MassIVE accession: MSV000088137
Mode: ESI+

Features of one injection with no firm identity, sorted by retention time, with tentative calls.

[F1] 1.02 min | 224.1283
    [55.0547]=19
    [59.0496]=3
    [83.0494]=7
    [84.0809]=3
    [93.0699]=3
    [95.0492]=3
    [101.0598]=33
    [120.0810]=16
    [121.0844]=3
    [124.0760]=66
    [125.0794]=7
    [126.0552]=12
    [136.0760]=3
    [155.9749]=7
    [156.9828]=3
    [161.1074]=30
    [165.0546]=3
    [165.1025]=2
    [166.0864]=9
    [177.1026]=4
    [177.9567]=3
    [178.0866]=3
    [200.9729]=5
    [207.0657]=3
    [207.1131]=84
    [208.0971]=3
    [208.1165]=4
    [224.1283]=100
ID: The ion is C12H18NO3+. Estimated probability 0.99.
Fragment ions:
  224.1283: precursor
  178.0866: C10H12NO2+ (loss of C2H6O)
  166.0864: C9H12NO2+ (loss of C3H6O)
  165.0546: C9H9O3+ (loss of C3H9N)
  126.0552: C6H8NO2+ (loss of C6H10O)
  124.0760: C7H10NO+
  120.0810: C8H10N+
  101.0598: C5H9O2+
  83.0494: C5H7O+
  55.0547: C4H7+

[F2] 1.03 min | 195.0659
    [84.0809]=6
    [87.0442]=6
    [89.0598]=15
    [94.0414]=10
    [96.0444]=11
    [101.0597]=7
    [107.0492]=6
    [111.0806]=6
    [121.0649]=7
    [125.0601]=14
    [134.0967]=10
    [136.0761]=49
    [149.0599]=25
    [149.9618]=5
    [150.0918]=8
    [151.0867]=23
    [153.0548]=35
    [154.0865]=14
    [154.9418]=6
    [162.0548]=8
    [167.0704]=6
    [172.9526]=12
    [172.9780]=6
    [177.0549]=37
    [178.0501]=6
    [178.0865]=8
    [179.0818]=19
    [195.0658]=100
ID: Mass differences fit H2O to 177.0549, C2H2O to 153.0548, CH2O2 to 149.0599, C2H2O3 to 121.0649. By mass alone: 153.0548 C8H9O3+, 125.0601 C7H9O2+, 121.0649 C8H9O+, 107.0492 C7H7O+, 101.0597 C5H9O2+, 89.0598 C4H9O2+, 87.0442 C4H7O2+. Possible markers: 89.0598 (polyethylene glycol unit).

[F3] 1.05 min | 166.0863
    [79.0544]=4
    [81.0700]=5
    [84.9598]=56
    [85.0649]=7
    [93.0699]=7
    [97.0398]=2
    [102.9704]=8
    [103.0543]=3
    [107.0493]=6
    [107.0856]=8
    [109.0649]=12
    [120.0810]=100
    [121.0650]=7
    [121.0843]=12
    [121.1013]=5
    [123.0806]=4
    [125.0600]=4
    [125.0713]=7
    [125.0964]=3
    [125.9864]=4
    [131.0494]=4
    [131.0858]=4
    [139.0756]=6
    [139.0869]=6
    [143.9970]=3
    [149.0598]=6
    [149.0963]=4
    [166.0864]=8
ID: [M+H]+ of C9H11NO2, probably Phenylalanine, NC(Cc1ccccc1)C(=O)O. Estimated probability 0.80.
Fragment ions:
  166.0864: precursor
  149.0598: C9H9O2+ (loss of NH3)
  139.0756: C8H11O2+ (loss of HCN)
  125.0600: C7H9O2+ (loss of C2H3N)
  121.0650: C8H9O+ (loss of CH3NO)
  120.0810: C8H10N+ phenylalanine immonium
  109.0649: C7H9O+ (loss of C2H3NO)
  107.0856: C8H11+ (loss of CHNO2)
  107.0493: C7H7O+ (loss of C2H5NO)
  93.0699: C7H9+ (piece *Cc1ccccc1)
  85.0649: C5H9O+ (loss of C4H3NO)
  81.0700: C6H9+ (loss of C3H3NO2)
  79.0544: C6H7+ (piece *c1ccccc1)
Structure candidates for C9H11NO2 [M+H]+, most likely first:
  Phenylalanine, NC(Cc1ccccc1)C(=O)O: 80%
  none of these: 20%

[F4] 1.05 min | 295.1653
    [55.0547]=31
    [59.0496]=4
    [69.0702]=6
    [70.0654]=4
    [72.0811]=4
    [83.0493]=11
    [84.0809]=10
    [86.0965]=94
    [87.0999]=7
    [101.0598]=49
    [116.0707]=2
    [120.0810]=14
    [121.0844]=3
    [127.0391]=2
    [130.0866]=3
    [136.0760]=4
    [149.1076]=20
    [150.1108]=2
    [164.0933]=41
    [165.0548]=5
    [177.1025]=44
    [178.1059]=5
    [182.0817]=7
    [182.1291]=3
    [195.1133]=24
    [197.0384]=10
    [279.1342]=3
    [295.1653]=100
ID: [M+H]+ of C15H22N2O4; a weak lead is Ile-Tyr, CCC(C)C(N)C(=O)NC(Cc1ccc(O)cc1)C(=O)O or something close to it. Class: Carboxylic acids and derivatives. This scan alone may not settle the call. Estimated probability 0.70.
Fragment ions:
  295.1653: precursor
  195.1133: C10H15N2O2+
  182.0817: C9H12NO3+
  177.1025: C10H13N2O+
  165.0548: C9H9O3+
  149.1076: C9H13N2+
  136.0760: C8H10NO+
  120.0810: C8H10N+
  101.0598: C5H9O2+
  86.0965: C5H12N+
  84.0809: C5H10N+
  83.0493: C5H7O+
  72.0811: C4H10N+
  70.0654: C4H8N+
  69.0702: C5H9+
  59.0496: C3H7O+
  55.0547: C4H7+
Structure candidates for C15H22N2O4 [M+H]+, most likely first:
  H-Leu-Tyr-OH, CC(C)CC(N)C(=O)NC(Cc1ccc(O)cc1)C(=O)O: 15%
  Ile-Tyr, CCC(C)C(N)C(=O)NC(Cc1ccc(O)cc1)C(=O)O: 9%
  none of these: 76%

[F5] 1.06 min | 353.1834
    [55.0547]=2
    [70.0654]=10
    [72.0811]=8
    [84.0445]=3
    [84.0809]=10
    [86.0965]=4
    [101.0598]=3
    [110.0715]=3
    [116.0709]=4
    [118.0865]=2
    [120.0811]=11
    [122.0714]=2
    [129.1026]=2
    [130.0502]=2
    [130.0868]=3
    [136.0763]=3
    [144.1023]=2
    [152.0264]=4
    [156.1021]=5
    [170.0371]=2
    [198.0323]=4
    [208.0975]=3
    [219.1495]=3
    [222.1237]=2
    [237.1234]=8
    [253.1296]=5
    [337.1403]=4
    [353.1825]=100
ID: By mass alone: 156.1021 C8H14NO2+, 144.1023 C7H14NO2+, 136.0763 C8H10NO+, 130.0868 C6H12NO2+, 130.0502 C5H8NO3+, 129.1026 C6H13N2O+, 122.0714 C6H8N3+, 120.0811 C8H10N+, 118.0865 C5H12NO2+, 116.0709 C5H10NO2+, 110.0715 C5H8N3+, 101.0598 C5H9O2+, 86.0965 C5H12N+, 84.0809 C5H10N+, 84.0445 C4H6NO+, 72.0811 C4H10N+, 70.0654 C4H8N+, 55.0547 C4H7+. Possible markers: 136.0763 (tyrosine immonium), 120.0811 (phenylalanine immonium), 110.0715 (histidine immonium).

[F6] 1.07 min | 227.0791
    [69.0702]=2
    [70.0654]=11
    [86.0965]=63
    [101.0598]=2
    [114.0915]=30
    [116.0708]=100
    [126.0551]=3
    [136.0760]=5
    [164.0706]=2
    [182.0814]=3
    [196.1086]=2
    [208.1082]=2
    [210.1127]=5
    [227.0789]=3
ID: [M+Na]+ of C11H12N2O2; best candidate, uncertain: Tryptophan, NC(Cc1c[nH]c2ccccc12)C(=O)O. Estimated probability 0.56.
Fragment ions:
  227.0789: precursor
  136.0760: C8H10NO+ (loss of C3H2NNaO)
  116.0708: C5H10NO2+
  70.0654: C4H8N+
Structure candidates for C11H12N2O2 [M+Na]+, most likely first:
  Tryptophan, NC(Cc1c[nH]c2ccccc12)C(=O)O: 56%
  none of these: 44%

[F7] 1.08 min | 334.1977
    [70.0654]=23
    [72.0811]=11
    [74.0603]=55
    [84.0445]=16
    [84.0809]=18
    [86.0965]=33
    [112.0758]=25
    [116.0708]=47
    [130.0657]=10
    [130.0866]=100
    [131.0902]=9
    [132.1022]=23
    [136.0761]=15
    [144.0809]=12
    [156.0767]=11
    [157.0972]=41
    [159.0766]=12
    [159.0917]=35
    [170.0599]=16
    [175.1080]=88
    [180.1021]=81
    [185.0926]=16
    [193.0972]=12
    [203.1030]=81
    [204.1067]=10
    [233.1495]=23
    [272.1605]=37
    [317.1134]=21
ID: [M+H]+ of C14H27N3O6; a weak lead is Thr-Thr-Leu, CC(C)CC(NC(=O)C(NC(=O)C(N)C(C)O)C(C)O)C(=O)O or something close to it. Estimated probability 0.51.
Fragment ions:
  272.1605: C12H22N3O4+ (loss of C2H6O2)
  233.1495: C10H21N2O4+
  203.1030: C8H15N2O4+
  185.0926: C8H13N2O3+
  180.1021: C10H14NO2+
  175.1080: C7H15N2O3+
  170.0599: C11H8NO+
  159.0917: C10H11N2+
  159.0766: C6H11N2O3+
  157.0972: C7H13N2O2+
  156.0767: C6H10N3O2+
  144.0809: C10H10N+
  136.0761: C8H10NO+
  132.1022: C6H14NO2+
  130.0866: C6H12NO2+
  130.0657: C9H8N+
  116.0708: C5H10NO2+
  112.0758: C6H10NO+
  86.0965: C5H12N+
  84.0809: C5H10N+
  84.0445: C4H6NO+
  74.0603: C3H8NO+
  72.0811: C4H10N+
  70.0654: C4H8N+
Structure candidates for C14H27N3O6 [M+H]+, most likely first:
  Thr-Thr-Leu, CC(C)CC(NC(=O)C(NC(=O)C(N)C(C)O)C(C)O)C(=O)O: 15%
  Thr-Thr-Ile, CCC(C)C(NC(=O)C(NC(=O)C(N)C(C)O)C(C)O)C(=O)O: 11%
  none of these: 74%

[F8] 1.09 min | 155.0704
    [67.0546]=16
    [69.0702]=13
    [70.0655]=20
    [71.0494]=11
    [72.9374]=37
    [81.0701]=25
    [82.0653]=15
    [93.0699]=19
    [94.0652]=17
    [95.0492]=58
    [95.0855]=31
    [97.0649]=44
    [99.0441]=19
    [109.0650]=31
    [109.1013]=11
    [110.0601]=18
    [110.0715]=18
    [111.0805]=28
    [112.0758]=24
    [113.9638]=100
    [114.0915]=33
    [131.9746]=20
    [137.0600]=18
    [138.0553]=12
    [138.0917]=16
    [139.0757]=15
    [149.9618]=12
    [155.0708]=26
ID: Mass differences fit CO2 to 111.0805, CH2O2 to 109.0650, C2H4O2 to 95.0492, C2H2O3 to 81.0701. By mass alone: 139.0757 C8H11O2+, 137.0600 C8H9O2+, 111.0805 C7H11O+, 110.0715 C5H8N3+, 110.0601 C6H8NO+, 109.0650 C7H9O+, 99.0441 C5H7O2+, 97.0649 C6H9O+, 95.0855 C7H11+, 95.0492 C6H7O+, 94.0652 C6H8N+, 93.0699 C7H9+, 82.0653 C5H8N+, 81.0701 C6H9+, 71.0494 C4H7O+, 69.0702 C5H9+, 67.0546 C5H7+. Possible markers: 110.0715 (histidine immonium).

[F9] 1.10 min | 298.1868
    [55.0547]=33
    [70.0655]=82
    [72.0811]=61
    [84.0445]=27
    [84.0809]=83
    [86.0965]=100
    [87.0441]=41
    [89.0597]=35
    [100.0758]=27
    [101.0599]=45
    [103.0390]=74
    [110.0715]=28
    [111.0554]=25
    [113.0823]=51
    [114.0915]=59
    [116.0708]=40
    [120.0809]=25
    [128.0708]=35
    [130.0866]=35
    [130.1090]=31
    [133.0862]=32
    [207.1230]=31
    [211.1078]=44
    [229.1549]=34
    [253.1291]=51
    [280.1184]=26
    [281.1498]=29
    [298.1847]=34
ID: Tentative composition C12H28NO7+. This scan alone may not settle the call. Estimated probability 0.83.
Fragment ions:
  298.1847: precursor
  253.1291: C10H21O7+ (loss of C2H7N)
  207.1230: C9H19O5+ (loss of C3H9NO2)
  133.0862: C6H13O3+
  103.0390: C4H7O3+
  101.0599: C5H9O2+
  89.0597: C4H9O2+
  87.0441: C4H7O2+
  55.0547: C4H7+

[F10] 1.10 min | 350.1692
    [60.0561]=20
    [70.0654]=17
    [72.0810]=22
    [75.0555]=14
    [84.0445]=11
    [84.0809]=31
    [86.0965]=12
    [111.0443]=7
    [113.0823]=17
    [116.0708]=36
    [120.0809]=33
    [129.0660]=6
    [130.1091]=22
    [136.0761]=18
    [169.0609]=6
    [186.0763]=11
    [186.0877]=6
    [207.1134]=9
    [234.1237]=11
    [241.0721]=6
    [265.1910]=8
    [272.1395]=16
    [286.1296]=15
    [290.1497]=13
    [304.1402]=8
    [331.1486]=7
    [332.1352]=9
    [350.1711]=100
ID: By mass alone: 169.0609 C7H9N2O3+, 136.0761 C8H10NO+, 129.0660 C5H9N2O2+, 120.0809 C8H10N+, 116.0708 C5H10NO2+, 113.0823 C4H9N4+, 111.0443 C6H7O2+, 86.0965 C5H12N+, 84.0809 C5H10N+, 84.0445 C4H6NO+, 75.0555 C2H7N2O+, 72.0810 C4H10N+, 70.0654 C4H8N+. Possible markers: 136.0761 (tyrosine immonium), 120.0809 (phenylalanine immonium), 86.0965 (leucine or isoleucine immonium).

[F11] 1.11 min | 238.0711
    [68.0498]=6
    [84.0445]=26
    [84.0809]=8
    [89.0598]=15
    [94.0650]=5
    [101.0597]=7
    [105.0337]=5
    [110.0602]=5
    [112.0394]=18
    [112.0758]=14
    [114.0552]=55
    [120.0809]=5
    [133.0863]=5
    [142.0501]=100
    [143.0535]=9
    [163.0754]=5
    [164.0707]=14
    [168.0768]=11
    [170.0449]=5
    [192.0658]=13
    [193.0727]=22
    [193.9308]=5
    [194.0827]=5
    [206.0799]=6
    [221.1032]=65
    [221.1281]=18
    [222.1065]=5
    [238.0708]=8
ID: [M+H]+ of C11H11NO5; best candidate, uncertain: O=C(CN1C(=O)CCC1C(=O)O)c1ccco1. Class: Carboxylic acids and derivatives. Estimated probability 0.51.
Fragment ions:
  238.0708: precursor
  193.0727: C10H11NO3+•
  192.0658: C10H10NO3+ (loss of CH2O2)
  170.0449: C7H8NO4+ (loss of C4H4O)
  164.0707: C9H10NO2+ (loss of C2H2O3)
  163.0754: C10H11O2+ (loss of CHNO3)
  142.0501: C6H8NO3+ (loss of C5H4O2)
  120.0809: C8H10N+
  114.0552: C5H8NO2+
  112.0394: C5H6NO2+
  110.0602: C6H8NO+
  105.0337: C7H5O+
  101.0597: C5H9O2+
  94.0650: C6H8N+
  84.0445: C4H6NO+
  68.0498: C4H6N+
Structure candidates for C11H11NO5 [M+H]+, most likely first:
  O=C(CN1C(=O)CCC1C(=O)O)c1ccco1: 51%
  none of these: 49%

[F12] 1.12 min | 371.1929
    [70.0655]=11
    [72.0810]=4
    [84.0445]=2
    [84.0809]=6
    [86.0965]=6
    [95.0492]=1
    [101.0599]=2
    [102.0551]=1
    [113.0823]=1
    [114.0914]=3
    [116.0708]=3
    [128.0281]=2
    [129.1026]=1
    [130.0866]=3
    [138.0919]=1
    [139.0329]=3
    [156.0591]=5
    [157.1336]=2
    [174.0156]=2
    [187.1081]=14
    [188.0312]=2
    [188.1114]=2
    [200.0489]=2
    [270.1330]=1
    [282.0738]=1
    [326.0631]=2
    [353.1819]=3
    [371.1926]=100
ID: Tentative composition C16H27N4O6+. The call may need more than this one scan. Estimated probability 0.64.
Fragment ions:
  371.1926: precursor
  353.1819: C16H25N4O5+ (loss of H2O)
  270.1330: C13H20NO5+
  188.0312: C5H6N3O5+
  187.1081: C8H15N2O3+
  174.0156: C4H4N3O5+
  157.1336: C8H17N2O+
  138.0919: C8H12NO+
  130.0866: C6H12NO2+
  129.1026: C6H13N2O+
  116.0708: C5H10NO2+
  114.0914: C6H12NO+
  113.0823: C4H9N4+
  102.0551: C4H8NO2+
  101.0599: C5H9O2+
  95.0492: C6H7O+
  86.0965: C5H12N+
  84.0809: C5H10N+
  84.0445: C4H6NO+
  72.0810: C4H10N+
  70.0655: C4H8N+

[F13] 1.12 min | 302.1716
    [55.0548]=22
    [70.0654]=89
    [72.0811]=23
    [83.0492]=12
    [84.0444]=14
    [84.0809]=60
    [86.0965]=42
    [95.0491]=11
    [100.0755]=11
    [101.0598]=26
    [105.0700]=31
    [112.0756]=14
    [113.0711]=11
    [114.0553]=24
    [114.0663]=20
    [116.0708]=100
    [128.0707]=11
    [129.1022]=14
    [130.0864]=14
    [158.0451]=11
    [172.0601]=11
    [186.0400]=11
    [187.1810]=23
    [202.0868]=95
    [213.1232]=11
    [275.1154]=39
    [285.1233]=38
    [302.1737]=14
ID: Tentative composition C13H24N3O5+. This ion alone may not settle the call. Estimated probability 0.56.
Fragment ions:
  302.1737: precursor
  213.1232: C10H17N2O3+ (loss of C3H7NO2)
  202.0868: C12H12NO2+
  187.1810: C10H23N2O+
  186.0400: C7H8NO5+
  172.0601: C7H10NO4+
  158.0451: C6H8NO4+
  130.0864: C6H12NO2+
  129.1022: C6H13N2O+
  128.0707: C6H10NO2+
  116.0708: C5H10NO2+
  114.0663: C4H8N3O+
  114.0553: C5H8NO2+
  113.0711: C5H9N2O+
  112.0756: C6H10NO+
  105.0700: C8H9+
  101.0598: C5H9O2+
  100.0755: C5H10NO+
  95.0491: C6H7O+
  86.0965: C5H12N+
  84.0809: C5H10N+
  84.0444: C4H6NO+
  83.0492: C5H7O+
  72.0811: C4H10N+
  70.0654: C4H8N+
  55.0548: C4H7+

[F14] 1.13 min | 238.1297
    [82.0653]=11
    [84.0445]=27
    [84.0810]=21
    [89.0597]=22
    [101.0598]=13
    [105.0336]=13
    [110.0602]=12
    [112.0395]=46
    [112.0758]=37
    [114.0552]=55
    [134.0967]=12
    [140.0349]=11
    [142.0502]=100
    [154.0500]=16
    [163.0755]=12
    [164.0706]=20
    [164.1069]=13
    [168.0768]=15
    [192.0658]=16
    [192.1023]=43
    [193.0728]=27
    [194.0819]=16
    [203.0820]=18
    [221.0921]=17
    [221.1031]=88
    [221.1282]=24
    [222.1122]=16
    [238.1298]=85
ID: Mass differences fit NH3 to 221.1031, C2H7N to 193.0728. By mass alone: 168.0768 C7H10N3O2+, 164.1069 C10H14NO+, 101.0598 C5H9O2+, 89.0597 C4H9O2+, 84.0810 C5H10N+, 82.0653 C5H8N+. Possible markers: 89.0597 (polyethylene glycol unit), 84.0810 (lysine or pipecolate immonium).

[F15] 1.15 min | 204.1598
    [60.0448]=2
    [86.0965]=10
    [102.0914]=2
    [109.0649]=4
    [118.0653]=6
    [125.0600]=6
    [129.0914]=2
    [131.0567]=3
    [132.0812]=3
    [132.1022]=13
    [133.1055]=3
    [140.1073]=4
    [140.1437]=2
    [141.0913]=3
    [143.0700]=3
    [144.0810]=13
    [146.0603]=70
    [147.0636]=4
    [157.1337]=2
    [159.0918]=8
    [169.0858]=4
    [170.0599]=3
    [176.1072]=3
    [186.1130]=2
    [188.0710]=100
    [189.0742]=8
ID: The ion is C10H22NO3+. This scan alone may not settle the call. Some main peaks are unassigned, so the spectrum may be mixed.

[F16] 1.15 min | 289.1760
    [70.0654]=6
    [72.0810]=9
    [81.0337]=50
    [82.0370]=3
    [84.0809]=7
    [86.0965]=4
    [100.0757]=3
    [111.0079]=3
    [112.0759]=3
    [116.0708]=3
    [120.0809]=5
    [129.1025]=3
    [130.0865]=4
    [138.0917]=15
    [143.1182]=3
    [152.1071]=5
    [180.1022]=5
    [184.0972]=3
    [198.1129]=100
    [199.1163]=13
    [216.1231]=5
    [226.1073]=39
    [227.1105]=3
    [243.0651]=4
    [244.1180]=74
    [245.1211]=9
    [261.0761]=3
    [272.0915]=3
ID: Tentative composition C13H25N2O5+. Estimated probability 0.63.
Fragment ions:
  244.1180: C11H18NO5+ (loss of C2H7N)
  226.1073: C11H16NO4+ (loss of C2H9NO)
  216.1231: C10H18NO4+ (loss of C3H7NO)
  198.1129: C10H16NO3+ (loss of C3H9NO2)
  180.1022: C10H14NO2+
  152.1071: C9H14NO+
  138.0917: C8H12NO+
  120.0809: C8H10N+
  86.0965: C5H12N+
  84.0809: C5H10N+
  81.0337: C5H5O+
  72.0810: C4H10N+
  70.0654: C4H8N+

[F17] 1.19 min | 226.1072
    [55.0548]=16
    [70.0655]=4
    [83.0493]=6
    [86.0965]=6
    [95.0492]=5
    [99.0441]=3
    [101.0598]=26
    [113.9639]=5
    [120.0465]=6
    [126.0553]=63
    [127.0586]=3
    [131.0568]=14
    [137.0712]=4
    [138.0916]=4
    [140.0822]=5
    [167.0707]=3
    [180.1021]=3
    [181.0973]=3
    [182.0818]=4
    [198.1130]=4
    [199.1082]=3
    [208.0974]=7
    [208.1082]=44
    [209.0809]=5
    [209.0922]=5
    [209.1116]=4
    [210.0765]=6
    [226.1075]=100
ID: Ion C11H16NO4+, likely [M+H]+ of C11H15NO4; structure open. Estimated probability 0.85.
Fragment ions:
  226.1075: precursor
  210.0765: C10H12NO4+ (loss of CH4)
  209.0809: C11H13O4+ (loss of NH3)
  208.0974: C11H14NO3+ (loss of H2O)
  198.1130: C10H16NO3+ (loss of CO)
  182.0818: C9H12NO3+ (loss of C2H4O)
  180.1021: C10H14NO2+ (loss of CH2O2)
  167.0707: C9H11O3+ (loss of C2H5NO)
  138.0916: C8H12NO+ (loss of C3H4O3)
  126.0553: C6H8NO2+
  101.0598: C5H9O2+
  99.0441: C5H7O2+
  95.0492: C6H7O+
  86.0965: C5H12N+
  83.0493: C5H7O+
  70.0655: C4H8N+
  55.0548: C4H7+

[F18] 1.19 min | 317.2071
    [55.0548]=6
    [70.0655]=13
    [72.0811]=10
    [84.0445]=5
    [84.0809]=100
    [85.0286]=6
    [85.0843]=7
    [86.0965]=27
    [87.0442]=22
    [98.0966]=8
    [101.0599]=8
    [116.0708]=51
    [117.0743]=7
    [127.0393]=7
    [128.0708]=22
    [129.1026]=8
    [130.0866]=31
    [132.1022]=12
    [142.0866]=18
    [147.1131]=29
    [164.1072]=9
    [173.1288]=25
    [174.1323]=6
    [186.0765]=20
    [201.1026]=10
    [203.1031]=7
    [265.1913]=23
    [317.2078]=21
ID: Ion C15H29N2O5+, likely [M+H]+ of C15H28N2O5; structure open. Class: Carboxylic acids and derivatives. Estimated probability 0.76.
Fragment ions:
  317.2078: precursor
  203.1031: C8H15N2O4+
  201.1026: C12H13N2O+
  186.0765: C8H12NO4+
  173.1288: C8H17N2O2+
  164.1072: C10H14NO+
  147.1131: C6H15N2O2+
  142.0866: C7H12NO2+
  132.1022: C6H14NO2+
  130.0866: C6H12NO2+
  129.1026: C6H13N2O+
  128.0708: C6H10NO2+
  127.0393: C6H7O3+
  116.0708: C5H10NO2+
  101.0599: C5H9O2+
  98.0966: C6H12N+
  87.0442: C4H7O2+
  86.0965: C5H12N+
  85.0286: C4H5O2+
  84.0809: C5H10N+
  84.0445: C4H6NO+
  72.0811: C4H10N+
  70.0655: C4H8N+
  55.0548: C4H7+
Structure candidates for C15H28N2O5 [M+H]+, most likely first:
  9-[[(5S)-5-amino-5-carboxypentyl]amino]-9-oxononanoic acid, NC(CCCCNC(=O)CCCCCCCC(=O)O)C(=O)O: 13%
  9-[[(1S)-5-amino-1-carboxypentyl]amino]-9-oxononanoic acid, NCCCCC(NC(=O)CCCCCCCC(=O)O)C(=O)O (in silico): 4%
  none of these: 83%

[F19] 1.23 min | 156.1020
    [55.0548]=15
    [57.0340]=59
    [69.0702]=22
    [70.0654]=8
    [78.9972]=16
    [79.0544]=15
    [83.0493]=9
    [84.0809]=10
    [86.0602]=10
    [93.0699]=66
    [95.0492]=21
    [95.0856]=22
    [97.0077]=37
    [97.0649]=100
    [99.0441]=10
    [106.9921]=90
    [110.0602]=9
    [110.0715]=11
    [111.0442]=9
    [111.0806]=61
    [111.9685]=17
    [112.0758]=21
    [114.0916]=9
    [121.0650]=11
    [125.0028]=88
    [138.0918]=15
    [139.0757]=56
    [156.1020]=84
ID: Ion C8H14NO2+, likely [M+H]+ of C8H13NO2; structure open. Estimated probability 0.77.
Fragment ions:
  156.1020: precursor
  139.0757: C8H11O2+ (loss of NH3)
  138.0918: C8H12NO+ (loss of H2O)
  121.0650: C8H9O+ (loss of H2O + NH3)
  114.0916: C6H12NO+ (loss of C2H2O)
  112.0758: C6H10NO+ (loss of C2H4O)
  111.0806: C7H11O+ (loss of CH3NO)
  111.0442: C6H7O2+ (loss of C2H7N)
  110.0602: C6H8NO+ (loss of C2H6O)
  99.0441: C5H7O2+ (loss of C3H7N)
  97.0649: C6H9O+ (loss of C2H5NO)
  95.0856: C7H11+ (loss of CH3NO2)
  95.0492: C6H7O+ (loss of C2H7NO)
  93.0699: C7H9+ (loss of CH5NO2)
  86.0602: C4H8NO+ (loss of C4H6O)
  84.0809: C5H10N+ (loss of C3H4O2)
  83.0493: C5H7O+ (loss of C3H7NO)
  79.0544: C6H7+ (loss of C2H7NO2)
  70.0654: C4H8N+ (loss of C4H6O2)
  69.0702: C5H9+ (loss of C3H5NO2)
  57.0340: C3H5O+ (loss of C5H9NO)
  55.0548: C4H7+
